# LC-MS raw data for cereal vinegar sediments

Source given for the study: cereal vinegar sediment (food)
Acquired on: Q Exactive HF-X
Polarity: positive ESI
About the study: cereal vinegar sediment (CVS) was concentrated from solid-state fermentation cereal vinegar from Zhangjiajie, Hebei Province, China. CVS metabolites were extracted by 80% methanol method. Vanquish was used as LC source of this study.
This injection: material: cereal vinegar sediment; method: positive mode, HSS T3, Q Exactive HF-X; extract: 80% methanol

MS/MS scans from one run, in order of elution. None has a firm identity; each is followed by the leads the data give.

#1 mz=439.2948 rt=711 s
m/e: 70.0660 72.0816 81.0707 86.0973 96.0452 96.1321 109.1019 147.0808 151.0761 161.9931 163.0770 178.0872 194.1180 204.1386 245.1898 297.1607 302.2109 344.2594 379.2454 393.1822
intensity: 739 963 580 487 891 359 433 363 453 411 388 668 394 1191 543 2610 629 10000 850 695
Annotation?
Ranked ion formulas (unconfirmed): C27H39N2O3+ 0.62. If right, neutral C27H38N2O3, [M+H]+. Assuming C27H39N2O3+: main product ions: 344.2594 C22H34NO2+, 297.1607 C18H21N2O2+.

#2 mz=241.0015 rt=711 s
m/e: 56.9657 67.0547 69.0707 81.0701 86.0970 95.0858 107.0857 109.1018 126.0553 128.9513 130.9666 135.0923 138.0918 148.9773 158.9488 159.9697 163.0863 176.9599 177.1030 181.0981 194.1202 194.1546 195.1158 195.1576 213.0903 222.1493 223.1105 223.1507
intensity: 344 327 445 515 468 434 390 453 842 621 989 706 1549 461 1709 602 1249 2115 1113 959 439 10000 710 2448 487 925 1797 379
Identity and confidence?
No confident match or formula.

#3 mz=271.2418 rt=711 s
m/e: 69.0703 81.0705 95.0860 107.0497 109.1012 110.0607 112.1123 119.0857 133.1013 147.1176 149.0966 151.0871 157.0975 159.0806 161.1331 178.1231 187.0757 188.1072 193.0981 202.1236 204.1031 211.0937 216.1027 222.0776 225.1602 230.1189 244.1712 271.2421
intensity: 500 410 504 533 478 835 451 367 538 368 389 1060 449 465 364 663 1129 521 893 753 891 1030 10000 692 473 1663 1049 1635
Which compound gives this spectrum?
The ion is C20H31+. Another ion of the same compound would help confirm this. Some main peaks are unassigned, so the spectrum may be mixed.

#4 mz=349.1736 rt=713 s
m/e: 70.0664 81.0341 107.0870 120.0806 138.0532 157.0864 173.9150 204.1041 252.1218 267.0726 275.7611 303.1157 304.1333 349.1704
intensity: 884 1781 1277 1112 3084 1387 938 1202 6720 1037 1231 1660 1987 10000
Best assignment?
Ion formula probably C16H26N2NaO5+. Another ion of the same compound would help confirm this.

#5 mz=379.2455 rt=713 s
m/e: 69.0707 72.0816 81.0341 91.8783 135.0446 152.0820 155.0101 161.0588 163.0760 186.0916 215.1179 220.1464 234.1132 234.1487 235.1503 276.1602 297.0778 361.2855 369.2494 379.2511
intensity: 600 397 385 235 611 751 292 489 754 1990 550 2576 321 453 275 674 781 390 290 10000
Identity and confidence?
Fragments with one fitting formula: 152.0820 C7H10N3O+, 72.0816 C4H10N+, 69.0707 C5H9+.

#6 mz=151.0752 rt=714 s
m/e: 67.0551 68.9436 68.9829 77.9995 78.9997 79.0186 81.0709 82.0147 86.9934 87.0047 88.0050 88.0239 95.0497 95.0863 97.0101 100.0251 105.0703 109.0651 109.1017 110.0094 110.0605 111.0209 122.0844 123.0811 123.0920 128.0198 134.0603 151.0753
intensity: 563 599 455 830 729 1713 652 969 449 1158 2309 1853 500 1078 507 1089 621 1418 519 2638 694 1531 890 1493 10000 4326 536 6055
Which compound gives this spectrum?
C9H11O2+; most likely C9H10O2 as [M+H]+. No structure assigned.

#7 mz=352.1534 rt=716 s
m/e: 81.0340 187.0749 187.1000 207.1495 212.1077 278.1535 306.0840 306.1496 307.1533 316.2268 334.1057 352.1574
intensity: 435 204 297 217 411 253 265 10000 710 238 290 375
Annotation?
Ranked ion formulas (unconfirmed): C21H22NO4+ 0.66; C13H26N3O6S+ 0.16. If right, neutral C21H21NO4, [M+H]+. Neutral losses: CH2O2 to 306.1496.

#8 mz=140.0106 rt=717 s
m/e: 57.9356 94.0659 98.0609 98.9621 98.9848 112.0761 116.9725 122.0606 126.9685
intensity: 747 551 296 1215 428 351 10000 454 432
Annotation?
Reads as inorganic or metal-containing ion.

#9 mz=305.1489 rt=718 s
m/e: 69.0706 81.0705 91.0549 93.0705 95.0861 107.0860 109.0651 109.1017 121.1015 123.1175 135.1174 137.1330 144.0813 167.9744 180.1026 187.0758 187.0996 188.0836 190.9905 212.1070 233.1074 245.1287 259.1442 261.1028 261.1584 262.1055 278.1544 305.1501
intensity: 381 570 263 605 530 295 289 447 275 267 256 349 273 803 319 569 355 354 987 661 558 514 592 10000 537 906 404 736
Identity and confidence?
Fragments with one fitting formula: 95.0861 C7H11+, 93.0705 C7H9+, 81.0705 C6H9+.

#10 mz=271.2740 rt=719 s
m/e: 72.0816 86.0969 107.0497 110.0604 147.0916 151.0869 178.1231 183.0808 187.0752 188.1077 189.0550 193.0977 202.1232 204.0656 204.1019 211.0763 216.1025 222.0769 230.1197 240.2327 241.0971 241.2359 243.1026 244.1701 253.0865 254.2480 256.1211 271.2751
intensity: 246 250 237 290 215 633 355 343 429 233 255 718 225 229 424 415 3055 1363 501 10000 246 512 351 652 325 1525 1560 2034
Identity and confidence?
Fragments: 254.2480 C16H32NO+, 240.2327 C15H30NO+. C16H35N2O+; most likely C16H34N2O as [M+H]+. No structure assigned.

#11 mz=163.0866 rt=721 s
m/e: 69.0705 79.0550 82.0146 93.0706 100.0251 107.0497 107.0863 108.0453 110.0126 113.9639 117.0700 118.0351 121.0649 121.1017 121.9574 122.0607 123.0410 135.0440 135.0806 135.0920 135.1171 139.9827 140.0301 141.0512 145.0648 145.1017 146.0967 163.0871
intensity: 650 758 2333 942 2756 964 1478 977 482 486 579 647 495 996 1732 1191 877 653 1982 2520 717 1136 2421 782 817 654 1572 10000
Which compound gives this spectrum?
Fragments: 135.0920 C8H11N2+, 122.0607 C7H8NO+, 108.0453 C6H6NO+, 107.0863 C8H11+, 107.0497 C7H7O+, 93.0706 C7H9+. Ion formula probably C9H11N2O+.

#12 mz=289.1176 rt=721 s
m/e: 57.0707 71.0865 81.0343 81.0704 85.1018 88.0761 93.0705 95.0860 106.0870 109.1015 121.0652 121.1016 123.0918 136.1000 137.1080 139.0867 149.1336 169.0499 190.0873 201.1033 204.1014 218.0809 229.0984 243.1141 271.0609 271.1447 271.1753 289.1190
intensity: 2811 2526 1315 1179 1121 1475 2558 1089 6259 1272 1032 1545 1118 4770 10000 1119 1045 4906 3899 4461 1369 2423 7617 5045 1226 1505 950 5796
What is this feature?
Ranked ion formulas (unconfirmed): C15H17N2O4+ 0.75. If right, neutral C15H16N2O4, [M+H]+. Assuming C15H17N2O4+: main product ions: 229.0984 C13H13N2O2+, 137.1080 C8H13N2+. Neutral losses: CH2O2 to 243.1141, C2H4O2 to 229.0984.

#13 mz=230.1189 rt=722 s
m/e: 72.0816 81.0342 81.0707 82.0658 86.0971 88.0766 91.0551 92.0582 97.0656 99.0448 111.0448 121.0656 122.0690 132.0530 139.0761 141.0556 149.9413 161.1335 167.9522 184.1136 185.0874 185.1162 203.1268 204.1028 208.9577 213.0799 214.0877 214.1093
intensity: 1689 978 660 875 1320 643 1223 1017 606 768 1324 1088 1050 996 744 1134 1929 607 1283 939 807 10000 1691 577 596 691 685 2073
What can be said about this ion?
Fragments with one fitting formula: 111.0448 C6H7O2+, 91.0551 C7H7+, 72.0816 C4H10N+.

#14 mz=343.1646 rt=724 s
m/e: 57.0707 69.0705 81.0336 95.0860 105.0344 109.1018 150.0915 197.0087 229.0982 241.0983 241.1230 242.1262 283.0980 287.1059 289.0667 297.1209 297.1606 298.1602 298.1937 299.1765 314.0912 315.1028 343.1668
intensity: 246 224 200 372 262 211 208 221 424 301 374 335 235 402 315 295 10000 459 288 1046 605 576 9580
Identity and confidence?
Ranked ion formulas (unconfirmed): C19H23N2O4+ 0.93. If right, neutral C19H22N2O4, [M+H]+. Assuming C19H23N2O4+: assigned ions: 299.1765 C18H23N2O2+, 297.1606 C18H21N2O2+, 229.0982 C13H13N2O2+. Neutral losses: CO2 to 299.1765, CH2O2 to 297.1606.

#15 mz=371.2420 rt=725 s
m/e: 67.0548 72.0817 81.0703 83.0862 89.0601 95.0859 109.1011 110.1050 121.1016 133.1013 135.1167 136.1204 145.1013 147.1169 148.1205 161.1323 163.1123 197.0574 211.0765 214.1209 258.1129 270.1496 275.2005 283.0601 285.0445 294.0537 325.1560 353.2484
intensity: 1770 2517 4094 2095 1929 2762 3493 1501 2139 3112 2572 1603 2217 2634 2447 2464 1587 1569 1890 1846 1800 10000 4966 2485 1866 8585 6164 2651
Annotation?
Fragments with one fitting formula: 133.1013 C10H13+, 95.0859 C7H11+, 81.0703 C6H9+.

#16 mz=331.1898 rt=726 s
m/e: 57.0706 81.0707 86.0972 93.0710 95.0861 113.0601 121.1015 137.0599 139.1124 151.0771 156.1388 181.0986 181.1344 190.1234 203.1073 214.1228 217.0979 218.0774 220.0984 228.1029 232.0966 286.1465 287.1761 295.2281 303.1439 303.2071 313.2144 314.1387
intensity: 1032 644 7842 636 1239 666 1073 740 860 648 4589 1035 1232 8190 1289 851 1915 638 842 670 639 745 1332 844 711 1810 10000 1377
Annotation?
Fragments with one fitting formula: 156.1388 C9H18NO+, 95.0861 C7H11+, 86.0972 C5H12N+.

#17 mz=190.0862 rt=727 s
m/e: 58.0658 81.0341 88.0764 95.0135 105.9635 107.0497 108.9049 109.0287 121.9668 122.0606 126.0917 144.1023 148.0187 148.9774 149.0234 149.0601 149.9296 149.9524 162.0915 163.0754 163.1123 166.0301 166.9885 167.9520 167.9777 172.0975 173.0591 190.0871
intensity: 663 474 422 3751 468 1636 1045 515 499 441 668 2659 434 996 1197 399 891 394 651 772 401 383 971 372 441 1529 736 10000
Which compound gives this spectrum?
Fragment formulas: 163.0754 C10H11O2+, 107.0497 C7H7O+, 95.0135 C5H3O2+, 58.0658 C3H8N+. C11H12NO2+; most likely C11H11NO2 as [M+H]+. No structure assigned.

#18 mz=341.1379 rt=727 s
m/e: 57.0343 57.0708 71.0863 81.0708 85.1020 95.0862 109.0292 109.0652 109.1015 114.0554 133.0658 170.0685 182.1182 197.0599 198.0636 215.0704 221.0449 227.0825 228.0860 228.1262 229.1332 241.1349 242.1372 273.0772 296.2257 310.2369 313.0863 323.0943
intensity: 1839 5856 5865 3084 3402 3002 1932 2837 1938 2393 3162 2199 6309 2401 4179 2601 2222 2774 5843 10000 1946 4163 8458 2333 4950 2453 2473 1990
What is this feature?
Neutral losses: C5H8 to 273.0772. Fragments with one fitting formula: 85.1020 C6H13+, 81.0708 C6H9+, 71.0863 C5H11+.

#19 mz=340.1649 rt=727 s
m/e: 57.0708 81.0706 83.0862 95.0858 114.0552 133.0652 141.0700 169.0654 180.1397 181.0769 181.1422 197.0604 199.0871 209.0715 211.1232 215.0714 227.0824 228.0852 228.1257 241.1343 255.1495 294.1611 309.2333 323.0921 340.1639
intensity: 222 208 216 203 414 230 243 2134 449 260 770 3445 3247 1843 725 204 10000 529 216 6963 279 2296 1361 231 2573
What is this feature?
Assigned ions: 241.1343 C15H17N2O+, 227.0824 C13H11N2O2+, 197.0604 C13H9O2+. C19H22N3O3+; most likely C19H21N3O3 as [M+H]+. No structure assigned.
Possible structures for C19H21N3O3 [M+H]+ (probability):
CCC(C)C(NC(=O)c1cc2c([nH]c3ccccc32)c(C)n1)C(=O)O: 7%
Cc1nc(C(=O)NC(CC(C)C)C(=O)O)cc2c1[nH]c1ccccc12: 5%
none of these: 88%
